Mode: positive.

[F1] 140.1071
(100.1125 100)
(140.1070 31) "precursor"
(95.0497 11) "C6H7O+ (C2H7N lost)"
(95.0861 11) "C7H11+ (CH3NO lost)"
(55.0551 8) "C4H7+ (C4H7NO lost)"
(69.0455 7)
(58.0660 6) "C3H8N+ (C5H6O lost)"
(56.9657 6)
(105.0452 5)
(123.0805 5) "C8H11O+ (NH3 lost)"
(111.0680 5)
(67.0550 4) "C5H7+ (C3H7NO lost)"
(53.0394 4)
(122.0968 4)
Annotation?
Ion C8H14NO+, likely [M+H]+ of C8H13NO; structure open. Eluted at 4.7 min.

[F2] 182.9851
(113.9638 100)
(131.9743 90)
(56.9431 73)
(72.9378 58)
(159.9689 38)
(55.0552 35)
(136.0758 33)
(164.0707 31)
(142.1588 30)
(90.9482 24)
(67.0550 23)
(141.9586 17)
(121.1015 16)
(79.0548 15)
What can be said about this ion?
No confident formula. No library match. Eluted at 4.7 min.

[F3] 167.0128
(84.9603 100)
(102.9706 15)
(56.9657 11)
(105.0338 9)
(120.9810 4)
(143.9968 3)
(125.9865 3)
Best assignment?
Reads as inorganic or metal-containing ion. Eluted at 4.7 min.

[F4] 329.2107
(329.2113 100) "precursor"
(98.9845 58)
(100.1124 45)
(144.1381 35)
(271.1682 26)
(311.2004 24) "C21H27O2+ (H2O lost)"
(91.0546 18) "C7H7+"
(81.0704 15) "C6H9+"
(287.1644 15) "C18H23O3+ (C3H6 lost)"
(79.0548 15) "C6H7+"
(107.0859 14) "C8H11+"
(67.0550 9) "C5H7+"
(95.0860 9) "C7H11+"
(93.0704 8) "C7H9+"
What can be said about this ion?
Tentative composition C21H29O3+. Eluted at 4.7 min.

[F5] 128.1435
(128.1435 100) "precursor"
(55.0551 16) "C4H7+ (C4H11N lost)"
(58.0660 11) "C3H8N+ (C5H10 lost)"
(110.0966 7)
(83.0862 3) "C6H11+ (C2H7N lost)"
(58.0297 3)
(98.0969 3) "C6H12N+ (C2H6 lost)"
(86.0969 2) "C5H12N+ (C3H6 lost)"
(100.1124 2) "C6H14N+ (C2H4 lost)"
(69.0706 1) "C5H9+ (C3H9N lost)"
(81.0704 1)
(56.0503 1)
(84.0812 1)
(86.0607 1)
Best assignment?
Ion C8H18N+, likely [M+H]+ of C8H17N; structure open. Eluted at 4.7 min.
Structure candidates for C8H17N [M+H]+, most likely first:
- N-ethylhex-2-en-1-amine, CCCC=CCNCC (0.21)
- N-Ethyl-hexahydro-1H-azepine, CCN1CCCCCC1 (0.05)
- N-Ethylcyclohexylamine, CCNC1CCCCC1 (0.03)
- other (0.71)

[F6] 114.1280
(70.0659 100) "C4H8N+ (C3H8 lost)"
(71.0862 39) "C5H11+ (C2H5N lost)"
(72.0452 26)
(58.0659 23) "C3H8N+ (C4H8 lost)"
(70.0739 19)
(56.0584 18)
(59.0499 18)
(53.0030 16)
(55.0550 16) "C4H7+ (C3H9N lost)"
(98.0968 15) "C6H12N+ (CH4 lost)"
(74.0970 14) "C4H12N+ (C3H4 lost)"
(56.0504 7) "C3H6N+ (C4H10 lost)"
(69.0706 5) "C5H9+ (C2H7N lost)"
(57.0342 4)
What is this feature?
Tentative composition C7H16N+. Eluted at 4.7 min.

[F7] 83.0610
(83.0610 100) "precursor"
(56.0503 13) "C3H6N+ (HCN lost)"
(55.0551 6)
(74.9093 2)
What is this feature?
Tentative composition C4H7N2+. Eluted at 4.7 min.
Structure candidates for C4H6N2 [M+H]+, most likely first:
- Fomepizole, Cc1cn[nH]c1 (0.09)
- 4-methylimidazole, Cc1cnc[nH]1 (0.07)
- 1-Methylimidazole, Cn1ccnc1 (0.05)
- 2-Methylimidazole, Cc1ncc[nH]1 (0.04)
- other (0.75)

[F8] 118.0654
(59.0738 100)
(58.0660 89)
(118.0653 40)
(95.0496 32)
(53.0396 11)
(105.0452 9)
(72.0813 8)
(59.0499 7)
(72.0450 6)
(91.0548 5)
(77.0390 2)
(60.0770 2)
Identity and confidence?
The ion is C8H8N+. Eluted at 4.8 min.

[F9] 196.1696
(196.1696 100) "precursor"
(55.0551 7) "C4H7+"
(81.0705 6) "C6H9+"
(95.0860 5) "C7H11+"
(67.0551 5) "C5H7+"
(84.0449 5) "C4H6NO+"
(69.0706 3) "C5H9+"
(83.0862 2) "C6H11+"
(93.0703 1) "C7H9+"
(79.0549 1) "C6H7+"
(55.0186 1) "C3H3O+"
(70.0657 1) "C4H8N+"
(91.0545 1) "C7H7+"
(97.0657 1) "C6H9O+ (C6H13N lost)"
What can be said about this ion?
Ion C12H22NO+, likely [M+H]+ of C12H21NO; structure open. Eluted at 4.8 min.
Structure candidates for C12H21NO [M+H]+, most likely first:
- 5-[(E)-oct-1-enyl]pyrrolidin-2-one, CCCCCCC=CC1CCC(=O)N1 (0.17)
- other (0.83)

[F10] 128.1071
(128.1071 100) "precursor"
(55.0552 18) "C4H7+ (C3H7NO lost)"
(58.0660 14) "C3H8N+ (C4H6O lost)"
(110.0968 8) "C7H12N+ (H2O lost)"
(83.0861 5) "C6H11+ (CH3NO lost)"
(86.0970 4) "C5H12N+ (C2H2O lost)"
(98.0967 3) "C6H12N+ (CH2O lost)"
(69.0705 2) "C5H9+ (C2H5NO lost)"
(58.0296 2) "C2H4NO+ (C5H10 lost)"
(100.1125 2) "C6H14N+ (CO lost)"
(56.0503 1)
(59.0694 1)
(109.1010 1)
(72.0817 1)
Best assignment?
Ion C7H14NO+, likely [M+H]+ of C7H13NO; structure open. Eluted at 4.8 min.
Structure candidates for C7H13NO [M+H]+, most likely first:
- azepane-1-carbaldehyde, O=CN1CCCCCC1 (0.07)
- azocan-2-one, O=C1CCCCCCN1 (0.03)
- other (0.90)

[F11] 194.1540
(194.1538 100) "precursor"
(135.0438 7)
(89.0601 7)
(98.0604 5) "C5H8NO+ (C7H12 lost)"
(58.0660 4) "C3H8N+"
(107.0493 4) "C7H7O+ (C5H13N lost)"
(130.0167 3)
(93.0704 3) "C7H9+"
(67.0550 3) "C5H7+"
(70.0660 3) "C4H8N+"
(79.0549 3) "C6H7+"
(55.0551 3) "C4H7+"
(95.0859 2) "C7H11+ (C5H9NO lost)"
(81.0706 2) "C6H9+"
Identity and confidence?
Tentative composition C12H20NO+. This ion alone may not settle the call. Eluted at 4.8 min.

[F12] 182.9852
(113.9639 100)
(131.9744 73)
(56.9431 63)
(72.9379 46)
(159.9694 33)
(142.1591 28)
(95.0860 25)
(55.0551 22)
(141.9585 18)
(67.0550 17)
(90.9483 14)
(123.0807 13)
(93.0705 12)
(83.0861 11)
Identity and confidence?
No confident formula. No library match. Eluted at 4.8 min.

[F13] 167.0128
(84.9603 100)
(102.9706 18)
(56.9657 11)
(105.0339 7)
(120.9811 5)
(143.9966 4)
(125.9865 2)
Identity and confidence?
Reads as inorganic or metal-containing ion. Eluted at 4.9 min.

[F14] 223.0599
(223.0599 100) "precursor"
(162.0311 20) "C9H6O3+•"
(149.0233 17) "C8H5O3+ (C3H6O2 lost)"
(78.0470 12) "C6H6+•"
(208.0367 10) "C10H8O5+•"
(190.0259 10) "C10H6O4+•"
(159.9689 8)
(106.0415 6) "C7H6O+•"
(134.0363 6) "C8H6O2+•"
(91.0548 6) "C7H7+"
(93.0704 6) "C7H9+"
(165.0544 5) "C9H9O3+ (C2H2O2 lost)"
(113.9639 5)
(58.0660 5)
Which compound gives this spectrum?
[M+H]+ of C11H10O5; a weak lead is Isofraxidin, COc1cc2ccc(=O)oc2c(OC)c1O or something close to it. Eluted at 4.9 min.

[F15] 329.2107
(329.2108 100) "precursor"
(98.9846 57)
(107.0858 26) "C8H11+"
(100.1125 22)
(271.1700 20) "C18H23O2+ (C3H6O lost)"
(286.1556 20)
(95.0860 18) "C7H11+"
(91.0548 18) "C7H7+"
(287.1629 17)
(81.0704 17) "C6H9+"
(287.2007 17) "C19H27O2+ (C2H2O lost)"
(311.1998 17)
(193.1224 17) "C12H17O2+"
(105.0703 16) "C8H9+"
Identity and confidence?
Ion C21H29O3+, likely [M+H]+ of C21H28O3; structure open. Class: Benzopyrans. Eluted at 4.9 min.
Structure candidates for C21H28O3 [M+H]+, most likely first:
- CCCCCc1cc(O)c2c(c1)OC(C)(C)C1=C2CC(C)CC1=O (0.11)
- CCCCCc1cc(O)c2c(c1)OC(C)(C)C1=C2C(=O)C(C)CC1 (0.05)
- other (0.84)

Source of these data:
Organism listed for the study: Water
Run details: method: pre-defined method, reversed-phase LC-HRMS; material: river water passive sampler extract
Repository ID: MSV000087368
